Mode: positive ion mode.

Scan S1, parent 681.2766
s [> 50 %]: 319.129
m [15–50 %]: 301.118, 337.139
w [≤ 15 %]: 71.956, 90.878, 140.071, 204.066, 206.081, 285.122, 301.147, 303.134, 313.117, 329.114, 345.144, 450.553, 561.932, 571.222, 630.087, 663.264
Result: Tentative formulas, best first: C34H41N4O11+ (84% of fragment height). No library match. It comes off at 253 s.

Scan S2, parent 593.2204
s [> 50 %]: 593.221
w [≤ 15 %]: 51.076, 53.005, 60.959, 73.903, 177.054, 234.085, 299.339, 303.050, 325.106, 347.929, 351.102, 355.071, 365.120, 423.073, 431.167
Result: Ion formula probably C27H38NaO13+. It comes off at 254 s.

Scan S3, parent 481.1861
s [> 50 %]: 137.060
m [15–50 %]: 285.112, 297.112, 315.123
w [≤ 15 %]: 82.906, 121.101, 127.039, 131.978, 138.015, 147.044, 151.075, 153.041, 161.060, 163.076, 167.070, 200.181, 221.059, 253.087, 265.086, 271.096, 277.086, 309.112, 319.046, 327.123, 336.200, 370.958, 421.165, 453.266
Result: Ion formula probably C27H29O8+. Confidence 0.86. It comes off at 254 s.
Peaks: 137.060 = C8H9O2+; 265.086 = C17H13O3+; 285.112 = C17H17O4+; 297.112 = C18H17O4+; 315.123 = C18H19O5+; 319.046 = C15H11O8+

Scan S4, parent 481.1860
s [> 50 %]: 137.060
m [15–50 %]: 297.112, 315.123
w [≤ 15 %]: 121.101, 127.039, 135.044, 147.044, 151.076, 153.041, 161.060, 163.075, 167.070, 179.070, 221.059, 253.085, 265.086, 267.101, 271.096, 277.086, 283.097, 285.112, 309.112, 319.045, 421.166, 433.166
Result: Ion formula probably C27H29O8+. Confidence 0.86. It comes off at 255 s.
Peaks: 137.060 = C8H9O2+; 153.041 = C4H9O6+; 265.086 = C17H13O3+; 271.096 = C16H15O4+; 285.112 = C17H17O4+; 297.112 = C18H17O4+; 315.123 = C18H19O5+; 319.045 = C15H11O8+

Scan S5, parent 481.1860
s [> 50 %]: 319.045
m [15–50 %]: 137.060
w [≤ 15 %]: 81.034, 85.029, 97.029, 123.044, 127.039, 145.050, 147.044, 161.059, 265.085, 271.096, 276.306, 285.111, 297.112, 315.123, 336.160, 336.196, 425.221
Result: Ion C27H29O8+, likely [M+H]+ of C27H28O8; structure open. Confidence 0.72. It comes off at 256 s.
Peaks: 85.029 = C4H5O2+; 137.060 = C8H9O2+; 297.112 = C18H17O4+; 315.123 = C18H19O5+; 319.045 = C15H11O8+

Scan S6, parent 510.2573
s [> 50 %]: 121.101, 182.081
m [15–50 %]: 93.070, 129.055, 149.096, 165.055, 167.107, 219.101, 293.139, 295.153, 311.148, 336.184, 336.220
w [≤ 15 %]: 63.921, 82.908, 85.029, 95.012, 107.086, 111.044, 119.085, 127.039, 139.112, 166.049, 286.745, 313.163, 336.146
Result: The ion is C22H40NO12+. This scan alone may not settle the call. Confidence 0.91. It comes off at 257 s.
Peaks: 85.029 = C4H5O2+; 93.070 = C7H9+; 95.012 = C5H3O2+; 107.086 = C8H11+; 111.044 = C6H7O2+; 119.085 = C9H11+; 127.039 = C6H7O3+; 129.055 = C6H9O3+; 139.112 = C9H15O+; 149.096 = C10H13O+; 165.055 = C9H9O3+; 166.049 = C8H8NO3+; 167.107 = C10H15O2+; 182.081 = C9H12NO3+; 219.101 = C13H15O3+

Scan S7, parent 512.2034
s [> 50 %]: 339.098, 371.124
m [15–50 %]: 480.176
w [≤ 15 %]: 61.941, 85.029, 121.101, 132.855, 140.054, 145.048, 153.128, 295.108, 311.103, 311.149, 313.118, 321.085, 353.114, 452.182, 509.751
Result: Ion formula probably C23H34N3O8S+. This scan alone may not settle the call. It comes off at 259 s.

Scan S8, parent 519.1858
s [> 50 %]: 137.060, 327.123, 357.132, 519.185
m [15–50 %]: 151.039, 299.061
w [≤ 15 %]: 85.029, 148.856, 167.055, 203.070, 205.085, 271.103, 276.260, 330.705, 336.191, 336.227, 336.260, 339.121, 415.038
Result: Tentatively 8-Hydroxypinoresinol 4'-glucoside, COc1cc(C2OCC3C(c4ccc(OC5OC(CO)C(O)C(O)C5O)c(OC)c4)OCC23O)ccc1O or a related isomer (C26H32O12, [M+H-H2O]+). Confidence 0.60. It comes off at 260 s.
Chance of each structure for C26H32O12 [M+H-H2O]+: 1-Hydroxypinoresinol 1-O-glucoside, COc1cc(C2OCC3(OC4OC(CO)C(O)C(O)C4O)C(c4ccc(O)c(OC)c4)OCC23)ccc1O: 0.09; 8-Hydroxypinoresinol 4'-glucoside, COc1cc(C2OCC3C(c4ccc(OC5OC(CO)C(O)C(O)C5O)c(OC)c4)OCC23O)ccc1O: 0.08; something else: 0.83
Peaks: 85.029 = C4H5O2+; 137.060 = C8H9O2+; 151.039 = C8H7O3+; 167.055 = C5H11O6+; 203.070 = C12H11O3+; 271.103 = C9H19O9+; 299.061 = C9H15O11+; 327.123 = C19H19O5+; 519.185 = C26H31O11+ precursor

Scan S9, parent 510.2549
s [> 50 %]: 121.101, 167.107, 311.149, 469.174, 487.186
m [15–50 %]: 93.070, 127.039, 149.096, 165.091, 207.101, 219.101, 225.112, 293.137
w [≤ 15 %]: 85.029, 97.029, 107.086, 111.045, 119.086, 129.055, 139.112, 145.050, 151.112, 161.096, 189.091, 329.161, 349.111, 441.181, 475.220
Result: Ion formula probably C22H40NO12+. Confidence 0.59. It comes off at 261 s.
Peaks: 85.029 = C4H5O2+; 93.070 = C7H9+; 97.029 = C5H5O2+; 107.086 = C8H11+; 111.045 = C6H7O2+; 119.086 = C9H11+; 127.039 = C6H7O3+; 129.055 = C6H9O3+; 139.112 = C9H15O+; 145.050 = C6H9O4+; 149.096 = C10H13O+; 151.112 = C10H15O+; 161.096 = C11H13O+; 165.091 = C10H13O2+; 167.107 = C10H15O2+; 189.091 = C12H13O2+; 207.101 = C12H15O3+; 219.101 = C13H15O3+; 225.112 = C12H17O4+; 329.161 = C16H25O7+; 475.220 = C22H35O11+ (loss of H2O + NH3)

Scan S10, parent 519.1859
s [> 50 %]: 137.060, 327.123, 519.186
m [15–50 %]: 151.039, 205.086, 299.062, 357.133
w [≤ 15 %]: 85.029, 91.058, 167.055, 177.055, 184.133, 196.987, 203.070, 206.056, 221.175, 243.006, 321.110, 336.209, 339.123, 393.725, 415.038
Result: Tentatively 8-Hydroxypinoresinol 4'-glucoside, COc1cc(C2OCC3C(c4ccc(OC5OC(CO)C(O)C(O)C5O)c(OC)c4)OCC23O)ccc1O or a related isomer (C26H32O12, [M+H-H2O]+). Confidence 0.61. It comes off at 261 s.
Chance of each structure for C26H32O12 [M+H-H2O]+: 1-Hydroxypinoresinol 1-O-glucoside, COc1cc(C2OCC3(OC4OC(CO)C(O)C(O)C4O)C(c4ccc(O)c(OC)c4)OCC23)ccc1O: 0.09; 8-Hydroxypinoresinol 4'-glucoside, COc1cc(C2OCC3C(c4ccc(OC5OC(CO)C(O)C(O)C5O)c(OC)c4)OCC23O)ccc1O: 0.08; something else: 0.83
Peaks: 85.029 = C4H5O2+; 137.060 = C8H9O2+; 151.039 = C8H7O3+; 167.055 = C5H11O6+; 177.055 = C10H9O3+; 203.070 = C12H11O3+; 205.086 = C12H13O3+; 299.062 = C9H15O11+; 327.123 = C19H19O5+; 339.123 = C20H19O5+; 357.133 = C20H21O6+; 519.186 = C26H31O11+ precursor

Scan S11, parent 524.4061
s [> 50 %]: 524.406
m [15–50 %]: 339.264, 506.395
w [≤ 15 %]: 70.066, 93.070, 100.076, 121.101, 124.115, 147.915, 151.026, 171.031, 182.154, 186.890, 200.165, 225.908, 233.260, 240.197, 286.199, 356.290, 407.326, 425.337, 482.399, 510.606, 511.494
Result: Ion formula probably C29H54N3O5+. Confidence 0.61. It comes off at 263 s.
Peaks: 70.066 = C4H8N+; 93.070 = C7H9+; 100.076 = C5H10NO+; 182.154 = C11H20NO+; 200.165 = C11H22NO2+; 240.197 = C14H26NO2+; 339.264 = C19H35N2O3+; 356.290 = C19H38N3O3+; 407.326 = C24H43N2O3+; 425.337 = C24H45N2O4+ (loss of C5H9NO); 506.395 = C29H52N3O4+ (loss of H2O); 524.406 = C29H54N3O5+ precursor

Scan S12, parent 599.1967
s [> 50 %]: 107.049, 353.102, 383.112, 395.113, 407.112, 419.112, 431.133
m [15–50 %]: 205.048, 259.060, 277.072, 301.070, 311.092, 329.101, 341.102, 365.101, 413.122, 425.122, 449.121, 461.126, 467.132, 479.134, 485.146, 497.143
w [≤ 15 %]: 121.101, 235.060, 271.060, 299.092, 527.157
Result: [M+H]+ of C27H34O15, probably Phloretin + C-Hex, C-Hex, O=C(CCc1ccc(O)cc1)c1c(O)c(C2OC(CO)C(O)C(O)C2O)c(O)c(C2OC(CO)C(O)C(O)C2O)c1O. Class: Linear 1,3-diarylpropanoids. Confidence 0.74. It comes off at 264 s.
Chance of each structure for C27H34O15 [M+H]+: Phloretin + C-Hex, C-Hex, O=C(CCc1ccc(O)cc1)c1c(O)c(C2OC(CO)C(O)C(O)C2O)c(O)c(C2OC(CO)C(O)C(O)C2O)c1O: 0.74; O=C(CCc1cc(C2OC(CO)C(O)C(O)C2O)c(O)c(C2OC(CO)C(O)C(O)C2O)c1)c1c(O)cc(O)cc1O: 0.04; something else: 0.22
Peaks: 107.049 = C7H7O+ hydroxybenzyl; 235.060 = C12H11O5+; 259.060 = C14H11O5+; 271.060 = C15H11O5+; 277.072 = C14H13O6+; 299.092 = C17H15O5+; 301.070 = C16H13O6+; 311.092 = C18H15O5+; 329.101 = C18H17O6+; 341.102 = C19H17O6+; 419.112 = C24H19O7+; 431.133 = C22H23O9+; 479.134 = C26H23O9+; 485.146 = C25H25O10+; 497.143 = C26H25O10+; 527.157 = C27H27O11+ (loss of H8O4)

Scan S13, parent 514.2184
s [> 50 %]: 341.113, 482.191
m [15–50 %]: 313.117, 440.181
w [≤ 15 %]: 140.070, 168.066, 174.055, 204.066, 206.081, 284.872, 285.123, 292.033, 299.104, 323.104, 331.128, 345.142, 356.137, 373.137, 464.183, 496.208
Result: Precursor loses H2O to 496.208. Tentative formulas, best first: C26H32N3O8+ (93% of fragment height). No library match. It comes off at 267 s.

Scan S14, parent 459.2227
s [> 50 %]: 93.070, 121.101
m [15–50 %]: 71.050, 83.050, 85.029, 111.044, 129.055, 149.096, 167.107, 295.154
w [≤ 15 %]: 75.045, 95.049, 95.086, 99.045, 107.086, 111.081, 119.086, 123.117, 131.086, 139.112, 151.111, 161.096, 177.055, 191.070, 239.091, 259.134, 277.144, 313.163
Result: Ion formula probably C22H35O10+. Another ion of the same compound would help confirm this. Confidence 0.72. It comes off at 270 s.
Peaks: 71.050 = C4H7O+; 75.045 = C3H7O2+; 83.050 = C5H7O+; 85.029 = C4H5O2+; 93.070 = C7H9+; 95.049 = C6H7O+; 95.086 = C7H11+; 99.045 = C5H7O2+; 107.086 = C8H11+; 111.044 = C6H7O2+; 111.081 = C7H11O+; 119.086 = C9H11+; 123.117 = C9H15+; 129.055 = C6H9O3+; 131.086 = C10H11+; 139.112 = C9H15O+; 149.096 = C10H13O+; 151.111 = C10H15O+; 161.096 = C11H13O+; 167.107 = C10H15O2+; 177.055 = C10H9O3+; 239.091 = C12H15O5+; 277.144 = C16H21O4+; 295.154 = C16H23O5+

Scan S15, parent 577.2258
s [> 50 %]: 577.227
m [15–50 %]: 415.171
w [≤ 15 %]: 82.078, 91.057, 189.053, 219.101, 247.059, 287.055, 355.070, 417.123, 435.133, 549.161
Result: Ion formula probably C27H38NaO12+. This scan alone may not settle the call. It comes off at 271 s.

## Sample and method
Source: Acacia paradoxa
Mass spectrometer: Orbitrap Fusion
Sample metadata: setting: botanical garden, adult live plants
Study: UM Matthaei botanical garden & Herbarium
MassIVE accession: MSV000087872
